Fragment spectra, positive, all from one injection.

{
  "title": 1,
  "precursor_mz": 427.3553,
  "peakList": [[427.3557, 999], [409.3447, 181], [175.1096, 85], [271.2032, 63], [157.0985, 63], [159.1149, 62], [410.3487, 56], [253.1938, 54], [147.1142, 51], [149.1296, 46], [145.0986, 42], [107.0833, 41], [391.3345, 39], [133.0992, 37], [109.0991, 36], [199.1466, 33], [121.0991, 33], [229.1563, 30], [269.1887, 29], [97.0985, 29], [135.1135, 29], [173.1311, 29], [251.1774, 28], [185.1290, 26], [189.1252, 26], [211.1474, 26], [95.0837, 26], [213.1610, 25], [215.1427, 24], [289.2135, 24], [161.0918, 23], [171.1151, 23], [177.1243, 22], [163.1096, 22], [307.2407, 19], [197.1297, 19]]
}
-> The ion is C29H47O2+. A better scan would help confirm this. RT 508 s.

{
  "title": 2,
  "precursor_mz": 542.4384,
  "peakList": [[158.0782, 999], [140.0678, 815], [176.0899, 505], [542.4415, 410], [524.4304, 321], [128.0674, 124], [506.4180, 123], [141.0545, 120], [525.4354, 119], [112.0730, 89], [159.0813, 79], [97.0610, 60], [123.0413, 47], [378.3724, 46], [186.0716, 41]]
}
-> Losses from the precursor: 2 H2O to 506.4180. Small ions: 141.0545 C7H9O3+. Formula: undetermined. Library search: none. RT 511 s.

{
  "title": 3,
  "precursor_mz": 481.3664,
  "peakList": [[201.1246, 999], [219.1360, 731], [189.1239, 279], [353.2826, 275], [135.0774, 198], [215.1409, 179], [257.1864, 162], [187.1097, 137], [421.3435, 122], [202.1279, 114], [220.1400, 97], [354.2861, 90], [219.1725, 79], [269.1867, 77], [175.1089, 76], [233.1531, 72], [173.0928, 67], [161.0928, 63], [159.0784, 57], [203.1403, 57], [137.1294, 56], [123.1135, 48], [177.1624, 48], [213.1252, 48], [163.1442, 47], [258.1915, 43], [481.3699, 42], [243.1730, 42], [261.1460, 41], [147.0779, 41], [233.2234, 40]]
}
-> Ion formula probably C32H49O3+. A better scan would help confirm this. Much of the strong signal is not assigned to this ion. RT 513 s.

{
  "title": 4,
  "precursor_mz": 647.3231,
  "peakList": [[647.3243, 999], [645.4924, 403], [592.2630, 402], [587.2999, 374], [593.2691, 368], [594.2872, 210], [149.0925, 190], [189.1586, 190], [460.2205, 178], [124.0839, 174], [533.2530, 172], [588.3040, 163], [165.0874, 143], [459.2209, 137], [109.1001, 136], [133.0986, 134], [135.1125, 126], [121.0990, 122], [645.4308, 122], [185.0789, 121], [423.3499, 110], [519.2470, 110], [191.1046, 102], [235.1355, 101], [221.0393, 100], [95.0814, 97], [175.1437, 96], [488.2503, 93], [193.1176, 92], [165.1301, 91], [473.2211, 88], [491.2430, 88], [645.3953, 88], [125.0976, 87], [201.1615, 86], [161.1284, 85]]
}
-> Small ions: 161.1284 C7H17N2O2+, 135.1125 C5H15N2O2+. Formula: undetermined. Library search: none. RT 513 s.

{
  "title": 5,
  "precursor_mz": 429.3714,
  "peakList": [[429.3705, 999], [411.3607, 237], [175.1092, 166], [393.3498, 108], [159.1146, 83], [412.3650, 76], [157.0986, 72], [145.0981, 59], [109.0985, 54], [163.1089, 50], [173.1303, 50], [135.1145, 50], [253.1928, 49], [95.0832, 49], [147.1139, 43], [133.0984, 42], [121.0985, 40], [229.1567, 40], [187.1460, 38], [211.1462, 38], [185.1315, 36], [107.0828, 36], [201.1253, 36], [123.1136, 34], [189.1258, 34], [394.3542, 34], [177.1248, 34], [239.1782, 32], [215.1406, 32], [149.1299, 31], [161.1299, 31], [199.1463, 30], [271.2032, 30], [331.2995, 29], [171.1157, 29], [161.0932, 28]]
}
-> The ion is C29H49O2+. A better scan would help confirm this. RT 515 s.

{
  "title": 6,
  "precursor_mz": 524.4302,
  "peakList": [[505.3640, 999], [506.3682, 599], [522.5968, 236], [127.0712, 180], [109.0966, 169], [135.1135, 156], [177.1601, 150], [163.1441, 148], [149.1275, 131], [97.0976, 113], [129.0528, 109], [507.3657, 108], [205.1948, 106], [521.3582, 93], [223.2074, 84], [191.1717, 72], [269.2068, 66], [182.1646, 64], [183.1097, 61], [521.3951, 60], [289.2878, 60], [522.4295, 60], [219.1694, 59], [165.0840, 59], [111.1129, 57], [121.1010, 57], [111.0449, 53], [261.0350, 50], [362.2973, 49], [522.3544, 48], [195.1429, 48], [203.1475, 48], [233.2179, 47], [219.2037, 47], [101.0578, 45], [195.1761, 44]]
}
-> Small ions: 163.1441 C7H19N2O2+. Formula: undetermined. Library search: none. RT 519 s.

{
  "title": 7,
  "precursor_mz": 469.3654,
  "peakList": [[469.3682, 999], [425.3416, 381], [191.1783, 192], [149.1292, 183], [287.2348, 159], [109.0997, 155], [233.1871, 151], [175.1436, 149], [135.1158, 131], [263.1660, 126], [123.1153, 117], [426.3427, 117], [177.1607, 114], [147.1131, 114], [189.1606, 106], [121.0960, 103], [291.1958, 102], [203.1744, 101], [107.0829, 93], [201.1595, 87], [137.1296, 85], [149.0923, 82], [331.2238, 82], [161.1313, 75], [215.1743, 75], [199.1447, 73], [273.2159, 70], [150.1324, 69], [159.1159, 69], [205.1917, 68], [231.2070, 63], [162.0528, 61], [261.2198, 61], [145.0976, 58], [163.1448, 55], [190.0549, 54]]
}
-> The ion is C31H49O3+. A better scan would help confirm this. RT 520 s.

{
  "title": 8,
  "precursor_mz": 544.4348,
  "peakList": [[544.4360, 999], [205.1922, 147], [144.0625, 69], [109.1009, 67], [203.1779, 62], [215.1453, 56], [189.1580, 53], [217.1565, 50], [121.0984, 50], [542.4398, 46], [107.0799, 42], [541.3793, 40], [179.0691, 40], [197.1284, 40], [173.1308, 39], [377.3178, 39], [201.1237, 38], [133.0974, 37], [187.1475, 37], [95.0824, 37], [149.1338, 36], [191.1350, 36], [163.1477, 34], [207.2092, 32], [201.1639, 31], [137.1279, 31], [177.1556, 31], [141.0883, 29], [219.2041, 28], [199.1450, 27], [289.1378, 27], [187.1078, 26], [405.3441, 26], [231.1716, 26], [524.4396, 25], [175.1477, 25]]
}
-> Ion formula probably C34H58NO4+. RT 520 s.

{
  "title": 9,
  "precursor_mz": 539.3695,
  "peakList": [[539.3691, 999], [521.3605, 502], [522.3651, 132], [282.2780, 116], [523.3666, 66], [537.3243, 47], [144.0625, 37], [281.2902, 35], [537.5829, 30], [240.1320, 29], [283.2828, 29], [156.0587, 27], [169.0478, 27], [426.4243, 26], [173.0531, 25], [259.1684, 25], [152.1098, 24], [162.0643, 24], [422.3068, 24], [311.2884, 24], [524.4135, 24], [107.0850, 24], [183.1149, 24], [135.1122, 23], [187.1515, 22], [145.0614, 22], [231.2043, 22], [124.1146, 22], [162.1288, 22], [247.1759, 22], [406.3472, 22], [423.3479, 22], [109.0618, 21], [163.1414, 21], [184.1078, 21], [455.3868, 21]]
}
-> Ion formula probably C32H52NaO5+. A better scan would help confirm this. Confidence 0.79. RT 521 s.
Peak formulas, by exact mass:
  107.0850: C8H11+
  109.0618: C5H10NaO+
  145.0614: C8H10NaO+
  169.0478: C6H10NaO4+
  259.1684: C17H23O2+
  423.3479: C26H47O4+ (loss of C6H5NaO)
  521.3605: C32H50NaO4+ (loss of H2O)
  539.3691: C32H52NaO5+ (precursor)

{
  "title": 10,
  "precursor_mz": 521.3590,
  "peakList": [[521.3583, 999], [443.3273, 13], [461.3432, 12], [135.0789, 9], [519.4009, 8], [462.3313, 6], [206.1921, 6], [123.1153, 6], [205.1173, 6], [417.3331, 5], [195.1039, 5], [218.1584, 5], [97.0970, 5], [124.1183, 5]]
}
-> Ion C32H50NaO4+, likely [M+Na]+ of C32H50O4; structure open. RT 521 s.

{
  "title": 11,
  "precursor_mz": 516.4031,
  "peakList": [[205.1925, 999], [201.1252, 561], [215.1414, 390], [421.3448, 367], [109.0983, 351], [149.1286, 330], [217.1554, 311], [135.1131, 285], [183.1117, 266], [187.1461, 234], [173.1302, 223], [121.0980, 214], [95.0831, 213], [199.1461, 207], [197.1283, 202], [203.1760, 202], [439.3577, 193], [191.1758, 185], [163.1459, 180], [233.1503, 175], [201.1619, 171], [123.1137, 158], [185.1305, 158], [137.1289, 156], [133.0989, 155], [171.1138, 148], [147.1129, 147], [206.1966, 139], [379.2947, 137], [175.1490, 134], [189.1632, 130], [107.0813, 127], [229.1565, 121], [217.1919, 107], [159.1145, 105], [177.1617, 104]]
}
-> Ion formula probably C32H54NO4+. A better scan would help confirm this. Much of the strong signal is not assigned to this ion. RT 521 s.

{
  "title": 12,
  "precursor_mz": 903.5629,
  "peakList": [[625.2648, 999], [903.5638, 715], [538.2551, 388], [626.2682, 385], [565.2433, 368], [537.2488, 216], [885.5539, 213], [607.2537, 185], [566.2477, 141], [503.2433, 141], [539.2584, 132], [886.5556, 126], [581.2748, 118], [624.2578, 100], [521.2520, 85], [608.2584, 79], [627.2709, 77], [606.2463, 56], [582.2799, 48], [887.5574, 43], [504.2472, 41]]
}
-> Tentatively C=Cc1c(C)c2cc3nc(c4c5nc(cc6[nH]c(cc1[nH]2)c(C)c6CC)C(C)=C5C(=O)OC4(O)C(=O)OC)C(CCC(=O)OCC=C(C)CCCC(C)CCCC(C)CCCC(C)C)C3C or a related isomer (C55H74N4O7, [M+H]+). A better scan would help confirm this. Confidence 0.57. RT 523 s.
Structure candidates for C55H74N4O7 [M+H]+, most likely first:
  C=Cc1c(C)c2cc3nc(c4c5nc(cc6[nH]c(cc1[nH]2)c(C)c6CC)C(C)=C5C(=O)OC4(O)C(=O)OC)C(CCC(=O)OCC=C(C)CCCC(C)CCCC(C)CCCC(C)C)C3C: 0.57
  none of these: 0.43
Peak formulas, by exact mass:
  537.2488: C32H33N4O4+
  538.2551: C29H36N3O7+
  565.2433: C33H33N4O5+
  581.2748: C34H37N4O5+
  606.2463: C37H36NO7+
  607.2537: C35H35N4O6+
  624.2578: C35H36N4O7+•
  625.2648: C35H37N4O7+
  885.5539: C55H73N4O6+ (loss of H2O)
  886.5556: C55H74N4O6+•
  903.5638: C55H75N4O7+ (precursor)

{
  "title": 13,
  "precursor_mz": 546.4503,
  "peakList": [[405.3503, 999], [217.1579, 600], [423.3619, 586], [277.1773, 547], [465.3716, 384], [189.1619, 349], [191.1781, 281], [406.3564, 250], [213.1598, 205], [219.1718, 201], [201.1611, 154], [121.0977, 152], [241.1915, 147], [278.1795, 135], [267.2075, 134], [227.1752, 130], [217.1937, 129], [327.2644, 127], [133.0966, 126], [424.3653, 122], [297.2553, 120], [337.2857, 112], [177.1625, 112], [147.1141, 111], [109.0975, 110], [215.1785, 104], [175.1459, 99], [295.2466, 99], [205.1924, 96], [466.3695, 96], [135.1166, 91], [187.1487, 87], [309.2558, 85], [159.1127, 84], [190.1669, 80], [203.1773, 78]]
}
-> Ion C34H60NO4+, likely [M+NH4]+ of C34H56O4; structure open. Much of the strong signal is not assigned to this ion. RT 523 s.

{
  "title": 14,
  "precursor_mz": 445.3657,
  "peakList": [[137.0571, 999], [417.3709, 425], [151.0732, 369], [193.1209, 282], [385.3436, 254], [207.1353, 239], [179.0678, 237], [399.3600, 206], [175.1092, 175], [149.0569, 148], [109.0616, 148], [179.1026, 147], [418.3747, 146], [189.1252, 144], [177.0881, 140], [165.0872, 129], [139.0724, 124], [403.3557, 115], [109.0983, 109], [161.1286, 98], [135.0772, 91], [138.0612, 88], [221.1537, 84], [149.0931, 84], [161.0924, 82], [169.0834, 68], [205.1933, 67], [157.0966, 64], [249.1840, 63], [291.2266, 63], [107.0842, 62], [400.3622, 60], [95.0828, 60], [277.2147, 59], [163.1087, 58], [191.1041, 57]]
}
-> Ion formula probably C29H49O3+. A better scan would help confirm this. Much of the strong signal is not assigned to this ion. RT 525 s.

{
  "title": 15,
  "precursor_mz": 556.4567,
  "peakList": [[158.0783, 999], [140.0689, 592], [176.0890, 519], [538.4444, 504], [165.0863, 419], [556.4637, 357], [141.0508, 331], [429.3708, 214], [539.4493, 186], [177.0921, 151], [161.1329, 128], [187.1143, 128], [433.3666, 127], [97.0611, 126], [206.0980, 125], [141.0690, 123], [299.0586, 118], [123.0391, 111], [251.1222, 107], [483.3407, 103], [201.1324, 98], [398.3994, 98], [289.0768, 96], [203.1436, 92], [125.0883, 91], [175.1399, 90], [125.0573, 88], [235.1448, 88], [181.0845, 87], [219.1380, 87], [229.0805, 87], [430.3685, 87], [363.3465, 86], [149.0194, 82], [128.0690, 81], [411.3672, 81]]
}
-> Ion formula probably C32H62NO6+. Much of the strong signal is not assigned to this ion. RT 526 s.

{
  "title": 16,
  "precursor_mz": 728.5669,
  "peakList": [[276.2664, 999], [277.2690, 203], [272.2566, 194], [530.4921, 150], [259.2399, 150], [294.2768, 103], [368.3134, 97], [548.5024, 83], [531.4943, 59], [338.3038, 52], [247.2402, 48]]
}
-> The ion is C41H78NO9+. A better scan would help confirm this. RT 527 s.

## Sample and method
Species: Atta texana
MS platform: maXis
Setting: fungus garden layer D
Method: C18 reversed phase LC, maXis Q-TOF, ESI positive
Material: fungus garden
Extract: dichloromethane-methanol (2:1)
Data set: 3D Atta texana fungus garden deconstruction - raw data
